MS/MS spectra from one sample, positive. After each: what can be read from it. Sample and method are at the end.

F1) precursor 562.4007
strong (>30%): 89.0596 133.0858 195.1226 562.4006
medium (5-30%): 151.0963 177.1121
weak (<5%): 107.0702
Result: Small ions: 151.0963 C6H15O4+, 133.0858 C6H13O3+, 89.0596 C4H9O2+. Often a marker: 133.0858 (polyethylene glycol unit), 89.0596 (polyethylene glycol unit); isomers are possible. It comes off at 686 s.

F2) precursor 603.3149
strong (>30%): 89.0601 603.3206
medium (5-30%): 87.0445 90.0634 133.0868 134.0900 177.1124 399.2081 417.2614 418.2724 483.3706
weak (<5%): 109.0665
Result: Small ions: 89.0601 C4H9O2+, 87.0445 C4H7O2+. Often a marker: 89.0601 (polyethylene glycol unit); isomers are possible. It comes off at 699 s.

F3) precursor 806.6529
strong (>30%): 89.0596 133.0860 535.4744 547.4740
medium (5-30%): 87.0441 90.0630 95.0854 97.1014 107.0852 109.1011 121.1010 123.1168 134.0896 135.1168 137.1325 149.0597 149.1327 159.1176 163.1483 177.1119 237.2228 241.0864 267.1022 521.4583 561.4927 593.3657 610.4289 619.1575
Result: Small ions: 163.1483 C12H19+, 149.1327 C11H17+, 137.1325 C10H17+, 135.1168 C10H15+, 133.0860 C6H13O3+, 123.1168 C9H15+, 121.1010 C9H13+, 109.1011 C8H13+, 107.0852 C8H11+, 97.1014 C7H13+, 95.0854 C7H11+, 89.0596 C4H9O2+, 87.0441 C4H7O2+. Often a marker: 133.0860 (polyethylene glycol unit), 89.0596 (polyethylene glycol unit); isomers are possible. It comes off at 701 s.

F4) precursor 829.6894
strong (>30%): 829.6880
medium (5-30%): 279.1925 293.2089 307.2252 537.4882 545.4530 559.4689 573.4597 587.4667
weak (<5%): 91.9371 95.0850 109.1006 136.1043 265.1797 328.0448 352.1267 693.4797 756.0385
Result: Small ions: 109.1006 C8H13+, 95.0850 C7H11+. It comes off at 709 s.

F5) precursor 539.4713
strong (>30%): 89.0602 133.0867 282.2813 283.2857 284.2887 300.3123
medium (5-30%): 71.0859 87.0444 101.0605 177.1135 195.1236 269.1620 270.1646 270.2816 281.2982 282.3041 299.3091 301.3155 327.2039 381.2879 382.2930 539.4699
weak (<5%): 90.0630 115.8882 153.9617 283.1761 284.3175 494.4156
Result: Small ions: 89.0602 C4H9O2+, 87.0444 C4H7O2+, 71.0859 C5H11+. Often a marker: 89.0602 (polyethylene glycol unit); isomers are possible. It comes off at 690 s.

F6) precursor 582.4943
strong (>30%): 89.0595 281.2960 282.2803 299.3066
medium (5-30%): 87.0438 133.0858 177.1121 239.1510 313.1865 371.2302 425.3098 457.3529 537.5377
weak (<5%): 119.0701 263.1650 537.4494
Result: Ion formula probably C31H68NO8+. The call may need more than this one scan. It comes off at 687 s.

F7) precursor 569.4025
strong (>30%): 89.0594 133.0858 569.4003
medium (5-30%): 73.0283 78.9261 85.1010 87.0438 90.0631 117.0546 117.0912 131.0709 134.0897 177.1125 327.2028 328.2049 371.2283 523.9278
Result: [M+Na]+ of C30H58O8; a weak lead is CCCCCCCCC=CCCCCCCCC(=O)OCCOCCOCCOCCOCCOCCO or something close to it. Class: Fatty Acyls. This ion alone may not settle the call. It comes off at 700 s.
Fragment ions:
m/z 569.4003 C30H58NaO8+ precursor
m/z 131.0709 C6H11O3+
m/z 117.0912 C6H13O2+
m/z 117.0546 C5H9O3+
m/z 87.0438 C4H7O2+
m/z 85.1010 C6H13+
m/z 73.0283 C3H5O2+

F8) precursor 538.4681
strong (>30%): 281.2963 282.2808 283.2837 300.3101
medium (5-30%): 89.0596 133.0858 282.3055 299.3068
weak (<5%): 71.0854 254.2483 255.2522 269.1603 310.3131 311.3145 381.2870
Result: Ion formula probably C29H64NO7+. The call may need more than this one scan. Some main peaks are unassigned, so the spectrum may be mixed. It comes off at 690 s.

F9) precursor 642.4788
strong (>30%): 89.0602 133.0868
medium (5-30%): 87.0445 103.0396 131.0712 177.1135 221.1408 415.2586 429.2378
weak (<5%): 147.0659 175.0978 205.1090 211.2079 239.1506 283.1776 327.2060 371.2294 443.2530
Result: Small ions: 89.0602 C4H9O2+, 87.0445 C4H7O2+. Often a marker: 89.0602 (polyethylene glycol unit); isomers are possible. It comes off at 678 s.

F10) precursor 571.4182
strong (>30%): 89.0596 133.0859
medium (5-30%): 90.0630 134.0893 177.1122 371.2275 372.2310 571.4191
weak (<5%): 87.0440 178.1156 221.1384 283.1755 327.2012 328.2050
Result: Ion C30H60NaO8+, likely [M+Na]+ of C30H60O8; structure open. This ion alone may not settle the call. It comes off at 707 s.

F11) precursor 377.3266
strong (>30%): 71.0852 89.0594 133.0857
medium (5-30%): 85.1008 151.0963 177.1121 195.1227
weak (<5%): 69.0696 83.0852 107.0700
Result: [M+H]+ of C21H44O5; a weak lead is 2-[2-[2-(2-tridecoxyethoxy)ethoxy]ethoxy]ethanol, CCCCCCCCCCCCCOCCOCCOCCOCCO or something close to it. Class: Organooxygen compounds. It comes off at 658 s.
Chance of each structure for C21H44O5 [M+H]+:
2-[2-[2-(2-tridecoxyethoxy)ethoxy]ethoxy]ethanol, CCCCCCCCCCCCCOCCOCCOCCOCCO: 0.58
none of these: 0.42
Fragment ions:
m/z 195.1227 C8H19O5+
m/z 151.0963 C6H15O4+
m/z 85.1008 C6H13+
m/z 71.0852 C5H11+
m/z 69.0696 C5H9+

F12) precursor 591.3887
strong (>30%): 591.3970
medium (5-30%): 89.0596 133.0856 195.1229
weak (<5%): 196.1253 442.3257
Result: Small ions: 133.0856 C6H13O3+, 89.0596 C4H9O2+. Often a marker: 133.0856 (polyethylene glycol unit), 89.0596 (polyethylene glycol unit); isomers are possible. It comes off at 669 s.

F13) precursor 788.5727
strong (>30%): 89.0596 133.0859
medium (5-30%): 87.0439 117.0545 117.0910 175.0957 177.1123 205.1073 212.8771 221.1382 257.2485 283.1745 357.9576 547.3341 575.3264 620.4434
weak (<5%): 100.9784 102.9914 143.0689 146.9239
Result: Small ions: 133.0859 C6H13O3+, 117.0910 C6H13O2+, 117.0545 C5H9O3+, 89.0596 C4H9O2+, 87.0439 C4H7O2+. Often a marker: 133.0859 (polyethylene glycol unit), 89.0596 (polyethylene glycol unit); isomers are possible. It comes off at 686 s.

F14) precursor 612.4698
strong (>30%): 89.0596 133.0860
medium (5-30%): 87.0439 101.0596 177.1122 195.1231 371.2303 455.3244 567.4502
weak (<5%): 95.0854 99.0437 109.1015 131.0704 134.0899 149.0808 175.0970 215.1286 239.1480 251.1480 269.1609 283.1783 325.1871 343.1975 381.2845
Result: Ion C31H66NO10+, likely [M+NH4]+ of C31H62O10; structure open. It comes off at 677 s.
Fragment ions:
m/z 195.1231 C8H19O5+
m/z 177.1122 C8H17O4+
m/z 133.0860 C6H13O3+
m/z 131.0704 C6H11O3+
m/z 101.0596 C5H9O2+
m/z 89.0596 C4H9O2+
m/z 87.0439 C4H7O2+

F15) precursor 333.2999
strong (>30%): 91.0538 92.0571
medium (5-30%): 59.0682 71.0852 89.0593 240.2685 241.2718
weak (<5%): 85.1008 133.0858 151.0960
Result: Ion C19H41O4+, likely [M+H]+ of C19H40O4; structure open. It comes off at 676 s.
Chance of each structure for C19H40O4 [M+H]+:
2-[2-(2-tridecoxyethoxy)ethoxy]ethanol, CCCCCCCCCCCCCOCCOCCOCCO: 0.46
2-[2-[2-(11-methyldodecoxy)ethoxy]ethoxy]ethanol, CC(C)CCCCCCCCCCOCCOCCOCCO: 0.03
none of these: 0.51
Fragment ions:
m/z 91.0538 C7H7+
m/z 71.0852 C5H11+

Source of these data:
Species: Escherichia coli
Instrument: Orbitrap ID-X
Study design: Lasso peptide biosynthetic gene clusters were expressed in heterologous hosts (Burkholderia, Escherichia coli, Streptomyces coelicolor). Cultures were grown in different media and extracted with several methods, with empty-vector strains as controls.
Sample: extract: butanol; method: Orbitrap ID-X LC-MS/MS
Study: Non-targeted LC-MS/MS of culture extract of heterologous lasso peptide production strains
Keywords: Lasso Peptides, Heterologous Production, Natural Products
